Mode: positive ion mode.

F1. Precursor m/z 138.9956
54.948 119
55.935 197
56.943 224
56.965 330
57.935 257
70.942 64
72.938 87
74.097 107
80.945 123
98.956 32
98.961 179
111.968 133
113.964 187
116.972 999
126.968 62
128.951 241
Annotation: Reads as inorganic or metal-containing ion. Eluted at 6.3 min.

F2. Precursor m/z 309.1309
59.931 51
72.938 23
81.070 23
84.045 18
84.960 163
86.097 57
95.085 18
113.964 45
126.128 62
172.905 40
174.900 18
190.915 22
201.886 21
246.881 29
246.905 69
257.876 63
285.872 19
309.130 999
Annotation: Ion formula probably C12H17N6O4+. Another ion of the same compound would help confirm this. Eluted at 6.2 min.

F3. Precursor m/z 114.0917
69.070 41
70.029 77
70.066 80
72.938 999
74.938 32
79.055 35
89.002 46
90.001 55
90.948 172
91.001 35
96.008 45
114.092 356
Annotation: Ion formula probably C6H12NO+. Some main peaks are unassigned, so the spectrum may be mixed. Eluted at 6.2 min.

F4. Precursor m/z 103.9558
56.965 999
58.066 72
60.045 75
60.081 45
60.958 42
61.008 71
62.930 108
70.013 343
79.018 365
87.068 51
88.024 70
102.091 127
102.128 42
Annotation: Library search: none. Formula: undetermined. Eluted at 6.2 min.

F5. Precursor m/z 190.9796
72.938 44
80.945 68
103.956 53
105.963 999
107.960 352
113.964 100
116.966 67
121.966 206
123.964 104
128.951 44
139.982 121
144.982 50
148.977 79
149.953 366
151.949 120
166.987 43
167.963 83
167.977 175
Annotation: Reads as inorganic or metal-containing ion. Eluted at 6.3 min.

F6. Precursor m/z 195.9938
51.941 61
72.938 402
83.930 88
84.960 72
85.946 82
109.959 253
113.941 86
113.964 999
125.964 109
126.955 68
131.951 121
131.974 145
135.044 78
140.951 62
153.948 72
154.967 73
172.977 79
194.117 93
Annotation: Reads as inorganic or metal-containing ion. Eluted at 6.3 min.

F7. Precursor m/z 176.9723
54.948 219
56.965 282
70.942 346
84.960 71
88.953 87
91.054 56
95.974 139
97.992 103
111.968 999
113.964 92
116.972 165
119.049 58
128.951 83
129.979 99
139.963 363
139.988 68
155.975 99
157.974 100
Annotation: Reads as inorganic or metal-containing ion. Eluted at 6.2 min.

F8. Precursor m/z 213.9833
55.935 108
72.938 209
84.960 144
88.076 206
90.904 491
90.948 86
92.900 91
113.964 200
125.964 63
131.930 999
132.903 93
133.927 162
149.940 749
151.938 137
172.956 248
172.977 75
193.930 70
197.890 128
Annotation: Reads as inorganic or metal-containing ion. Eluted at 6.2 min.

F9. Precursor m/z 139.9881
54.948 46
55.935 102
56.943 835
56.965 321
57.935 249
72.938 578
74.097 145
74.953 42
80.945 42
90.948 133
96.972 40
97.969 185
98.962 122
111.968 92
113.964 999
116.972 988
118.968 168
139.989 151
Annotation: Reads as inorganic or metal-containing ion. Eluted at 6.2 min.

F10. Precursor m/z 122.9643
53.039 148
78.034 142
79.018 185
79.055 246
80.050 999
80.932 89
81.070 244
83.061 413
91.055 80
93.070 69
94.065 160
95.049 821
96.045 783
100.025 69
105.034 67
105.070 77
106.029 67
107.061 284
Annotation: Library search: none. Formula: undetermined. Eluted at 6.3 min.

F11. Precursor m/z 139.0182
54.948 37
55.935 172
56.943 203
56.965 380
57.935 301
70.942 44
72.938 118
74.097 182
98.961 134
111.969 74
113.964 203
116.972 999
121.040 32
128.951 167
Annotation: Reads as inorganic or metal-containing ion. Eluted at 6.2 min.

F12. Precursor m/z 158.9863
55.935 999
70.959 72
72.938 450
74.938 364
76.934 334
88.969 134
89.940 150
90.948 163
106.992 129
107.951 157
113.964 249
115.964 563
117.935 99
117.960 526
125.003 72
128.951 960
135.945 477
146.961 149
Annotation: Reads as inorganic or metal-containing ion. Eluted at 6.2 min.

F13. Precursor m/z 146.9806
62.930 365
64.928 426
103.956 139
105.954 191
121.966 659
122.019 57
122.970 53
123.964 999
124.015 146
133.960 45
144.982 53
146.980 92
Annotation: Reads as inorganic or metal-containing ion. Eluted at 6.2 min.

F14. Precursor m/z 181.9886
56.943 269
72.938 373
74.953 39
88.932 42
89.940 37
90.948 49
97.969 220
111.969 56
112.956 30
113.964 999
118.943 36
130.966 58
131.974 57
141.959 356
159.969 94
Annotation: Reads as inorganic or metal-containing ion. Eluted at 6.2 min.

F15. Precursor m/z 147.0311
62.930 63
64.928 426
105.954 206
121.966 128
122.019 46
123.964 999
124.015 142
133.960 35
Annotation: Reads as inorganic or metal-containing ion. Eluted at 6.3 min.

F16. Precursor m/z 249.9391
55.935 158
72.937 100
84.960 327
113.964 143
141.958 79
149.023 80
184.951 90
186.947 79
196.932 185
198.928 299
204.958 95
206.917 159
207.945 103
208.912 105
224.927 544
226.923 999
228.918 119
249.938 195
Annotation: Reads as inorganic or metal-containing ion. Eluted at 6.2 min.

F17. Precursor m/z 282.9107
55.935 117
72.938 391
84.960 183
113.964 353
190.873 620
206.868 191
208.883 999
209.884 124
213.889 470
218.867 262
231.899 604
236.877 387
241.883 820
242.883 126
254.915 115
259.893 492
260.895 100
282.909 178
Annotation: Reads as inorganic or metal-containing ion. Eluted at 6.2 min.

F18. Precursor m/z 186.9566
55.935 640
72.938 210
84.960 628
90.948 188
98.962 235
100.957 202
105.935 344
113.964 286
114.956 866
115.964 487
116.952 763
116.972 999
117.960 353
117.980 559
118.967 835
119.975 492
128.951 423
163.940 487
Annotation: Reads as inorganic or metal-containing ion. Eluted at 6.2 min.

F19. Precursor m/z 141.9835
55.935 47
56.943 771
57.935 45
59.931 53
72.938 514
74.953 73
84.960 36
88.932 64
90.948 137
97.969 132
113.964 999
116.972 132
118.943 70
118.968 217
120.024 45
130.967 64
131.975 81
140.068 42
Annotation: Reads as inorganic or metal-containing ion. Eluted at 6.2 min.

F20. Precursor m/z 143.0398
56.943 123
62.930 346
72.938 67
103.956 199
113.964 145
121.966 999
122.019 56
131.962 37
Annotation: Reads as inorganic or metal-containing ion. Eluted at 6.2 min.

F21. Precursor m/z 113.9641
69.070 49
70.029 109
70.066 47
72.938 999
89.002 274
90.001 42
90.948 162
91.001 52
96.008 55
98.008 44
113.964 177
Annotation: Reads as inorganic or metal-containing ion. This scan alone may not settle the call. Eluted at 6.2 min.

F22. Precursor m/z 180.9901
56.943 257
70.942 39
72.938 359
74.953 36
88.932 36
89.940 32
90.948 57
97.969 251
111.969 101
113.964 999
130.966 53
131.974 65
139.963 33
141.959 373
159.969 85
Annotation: Reads as inorganic or metal-containing ion. Eluted at 6.2 min.

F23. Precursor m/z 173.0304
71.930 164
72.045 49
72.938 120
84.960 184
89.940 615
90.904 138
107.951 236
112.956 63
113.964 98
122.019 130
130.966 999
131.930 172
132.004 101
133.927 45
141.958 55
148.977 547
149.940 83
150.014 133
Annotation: Reads as inorganic or metal-containing ion. Eluted at 6.3 min.

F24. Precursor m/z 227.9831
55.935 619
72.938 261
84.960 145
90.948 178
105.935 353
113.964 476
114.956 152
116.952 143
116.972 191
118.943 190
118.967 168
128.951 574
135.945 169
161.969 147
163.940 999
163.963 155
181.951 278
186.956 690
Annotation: Reads as inorganic or metal-containing ion. Eluted at 6.2 min.

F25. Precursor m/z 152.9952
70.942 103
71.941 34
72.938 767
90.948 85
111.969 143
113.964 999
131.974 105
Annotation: Reads as inorganic or metal-containing ion. Eluted at 6.3 min.

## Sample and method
Instrument: Q Exactive Plus
Study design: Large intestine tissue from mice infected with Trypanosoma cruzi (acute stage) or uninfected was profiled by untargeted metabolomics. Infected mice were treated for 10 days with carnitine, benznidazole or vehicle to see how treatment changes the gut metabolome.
Run type: pooled QC
Method: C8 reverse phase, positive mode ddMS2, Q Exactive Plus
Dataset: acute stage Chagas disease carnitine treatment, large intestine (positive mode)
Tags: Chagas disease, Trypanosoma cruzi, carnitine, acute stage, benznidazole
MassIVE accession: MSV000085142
